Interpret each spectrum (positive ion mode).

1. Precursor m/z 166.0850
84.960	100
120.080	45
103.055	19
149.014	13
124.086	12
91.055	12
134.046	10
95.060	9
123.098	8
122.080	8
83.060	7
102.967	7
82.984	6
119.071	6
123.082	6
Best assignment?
Precursor loses CH2O2 to 120.080. Small ions: 119.071 C5H11O3+, 95.060 C5H7N2+. Formula: undetermined. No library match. Eluted at 4.2 min.

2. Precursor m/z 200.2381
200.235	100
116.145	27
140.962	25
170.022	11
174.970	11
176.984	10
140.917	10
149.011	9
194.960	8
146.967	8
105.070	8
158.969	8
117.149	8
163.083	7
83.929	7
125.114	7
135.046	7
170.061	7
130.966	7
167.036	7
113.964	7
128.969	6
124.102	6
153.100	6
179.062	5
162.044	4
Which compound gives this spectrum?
Small ions: 116.145 C7H18N+. Formula: undetermined. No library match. Eluted at 3.8 min.

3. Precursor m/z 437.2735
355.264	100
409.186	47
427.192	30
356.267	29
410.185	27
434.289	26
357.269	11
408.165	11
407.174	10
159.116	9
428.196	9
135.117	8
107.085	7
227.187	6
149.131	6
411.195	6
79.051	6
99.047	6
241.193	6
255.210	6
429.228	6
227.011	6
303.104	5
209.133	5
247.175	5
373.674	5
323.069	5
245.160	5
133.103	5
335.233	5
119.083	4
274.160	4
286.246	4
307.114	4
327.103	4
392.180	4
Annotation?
Best ion formula, uncertain: C25H41O4S+. A better scan would help confirm this. Some main peaks are unassigned, so the spectrum may be mixed. Eluted at 4.9 min.

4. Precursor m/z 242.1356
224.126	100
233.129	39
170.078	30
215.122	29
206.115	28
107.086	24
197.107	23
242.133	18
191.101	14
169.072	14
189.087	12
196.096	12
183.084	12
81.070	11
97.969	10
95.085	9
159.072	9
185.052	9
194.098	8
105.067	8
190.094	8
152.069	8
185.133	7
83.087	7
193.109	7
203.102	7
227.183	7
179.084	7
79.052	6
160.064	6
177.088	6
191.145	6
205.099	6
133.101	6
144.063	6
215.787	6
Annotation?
Precursor loses H2O to 224.126, 2 H2O to 206.115. Formula: undetermined. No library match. Eluted at 4.9 min.

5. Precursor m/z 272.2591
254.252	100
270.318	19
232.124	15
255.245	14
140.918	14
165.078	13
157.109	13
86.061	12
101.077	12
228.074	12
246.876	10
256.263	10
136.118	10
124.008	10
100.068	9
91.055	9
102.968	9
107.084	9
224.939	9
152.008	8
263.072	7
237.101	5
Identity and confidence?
Best ion formula, uncertain: C16H34NO2+. Eluted at 4.5 min.

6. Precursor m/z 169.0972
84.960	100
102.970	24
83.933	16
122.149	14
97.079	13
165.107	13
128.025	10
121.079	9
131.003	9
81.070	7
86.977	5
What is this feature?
Best ion formula, uncertain: C8H13N2O2+. Some main peaks are unassigned, so the spectrum may be mixed. Eluted at 4.2 min.

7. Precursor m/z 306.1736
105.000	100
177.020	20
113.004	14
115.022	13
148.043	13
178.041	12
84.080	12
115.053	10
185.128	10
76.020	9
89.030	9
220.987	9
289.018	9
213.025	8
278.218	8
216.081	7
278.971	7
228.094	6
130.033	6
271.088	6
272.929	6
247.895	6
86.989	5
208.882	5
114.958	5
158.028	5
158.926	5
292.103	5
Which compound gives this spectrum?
Best ion formula, uncertain: C14H28NO4S+. Estimated probability 0.58. Eluted at 3.9 min.
Assigned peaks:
m/z 158.028 C6H8NO2S+
m/z 148.043 C5H10NO2S+
m/z 130.033 C5H8NOS+
m/z 115.022 C5H7OS+
m/z 105.000 C3H5O2S+
m/z 84.080 C5H10N+

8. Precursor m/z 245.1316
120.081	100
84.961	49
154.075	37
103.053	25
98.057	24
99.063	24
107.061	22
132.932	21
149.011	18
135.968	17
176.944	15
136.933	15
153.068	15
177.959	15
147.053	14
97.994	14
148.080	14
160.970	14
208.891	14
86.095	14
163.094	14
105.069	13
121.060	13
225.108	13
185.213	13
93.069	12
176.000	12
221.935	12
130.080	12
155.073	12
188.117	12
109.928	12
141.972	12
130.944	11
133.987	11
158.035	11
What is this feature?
Formula: undetermined. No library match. Eluted at 4.7 min.

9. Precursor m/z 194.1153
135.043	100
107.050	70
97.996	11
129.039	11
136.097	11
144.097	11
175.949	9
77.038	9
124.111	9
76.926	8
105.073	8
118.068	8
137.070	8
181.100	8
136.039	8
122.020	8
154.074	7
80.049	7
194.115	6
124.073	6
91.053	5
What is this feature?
Small ions: 136.097 C5H14NO3+, 80.049 C5H6N+, 77.038 C6H5+. Formula: undetermined. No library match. Eluted at 4.4 min.

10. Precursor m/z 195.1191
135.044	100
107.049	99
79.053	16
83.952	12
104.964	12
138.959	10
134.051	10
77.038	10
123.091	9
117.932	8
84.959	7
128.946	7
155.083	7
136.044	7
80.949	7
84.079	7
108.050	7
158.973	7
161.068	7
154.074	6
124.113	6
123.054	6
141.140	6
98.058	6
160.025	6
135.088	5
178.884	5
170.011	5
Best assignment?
Small ions: 77.038 C6H5+. Formula: undetermined. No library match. Eluted at 4.8 min.

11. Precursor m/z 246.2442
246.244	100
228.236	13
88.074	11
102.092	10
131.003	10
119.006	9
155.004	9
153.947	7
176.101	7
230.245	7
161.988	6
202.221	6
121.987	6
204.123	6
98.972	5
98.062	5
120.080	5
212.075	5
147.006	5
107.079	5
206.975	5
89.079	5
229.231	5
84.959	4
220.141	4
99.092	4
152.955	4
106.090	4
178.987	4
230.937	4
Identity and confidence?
The ion is C14H32NO2+. A better scan would help confirm this. Eluted at 3.6 min.

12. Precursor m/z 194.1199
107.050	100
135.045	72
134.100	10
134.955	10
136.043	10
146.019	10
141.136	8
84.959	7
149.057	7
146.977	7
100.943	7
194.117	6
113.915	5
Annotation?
Precursor loses C2H4O2 to 134.100. Small ions: 107.050 C7H7O+. Formula: undetermined. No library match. Eluted at 4.5 min.

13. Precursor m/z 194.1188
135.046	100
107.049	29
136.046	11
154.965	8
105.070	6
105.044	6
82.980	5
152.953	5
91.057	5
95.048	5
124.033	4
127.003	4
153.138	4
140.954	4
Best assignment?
The ion is C11H16NO2+. A better scan would help confirm this. Some main peaks are unassigned, so the spectrum may be mixed. Eluted at 3.8 min.

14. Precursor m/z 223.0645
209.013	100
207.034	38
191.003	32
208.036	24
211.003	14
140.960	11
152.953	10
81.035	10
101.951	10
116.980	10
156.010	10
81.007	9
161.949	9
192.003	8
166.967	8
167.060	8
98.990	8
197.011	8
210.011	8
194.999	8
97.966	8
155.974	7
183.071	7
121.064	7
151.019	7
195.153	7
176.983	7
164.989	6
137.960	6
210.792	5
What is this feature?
Best ion formula, uncertain: C9H19S3+. A better scan would help confirm this. Some main peaks are unassigned, so the spectrum may be mixed. Eluted at 4.5 min.

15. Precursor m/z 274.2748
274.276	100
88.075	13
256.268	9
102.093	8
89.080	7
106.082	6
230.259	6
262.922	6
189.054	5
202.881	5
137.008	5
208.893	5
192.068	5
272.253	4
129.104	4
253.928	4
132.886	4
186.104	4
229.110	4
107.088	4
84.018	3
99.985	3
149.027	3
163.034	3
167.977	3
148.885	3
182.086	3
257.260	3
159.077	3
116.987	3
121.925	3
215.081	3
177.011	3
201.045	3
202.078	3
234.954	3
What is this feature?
Best ion formula, uncertain: C16H36NO2+. Eluted at 4.3 min.

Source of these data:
Species: Cutibacterium acnes
Instrument: maXis
Extract: methanol
Time: 72 h anaerobic incubation
Material: bacterial culture
Medium: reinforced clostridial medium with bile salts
Strain: Propionibacterium acnes HL005PA3
Method: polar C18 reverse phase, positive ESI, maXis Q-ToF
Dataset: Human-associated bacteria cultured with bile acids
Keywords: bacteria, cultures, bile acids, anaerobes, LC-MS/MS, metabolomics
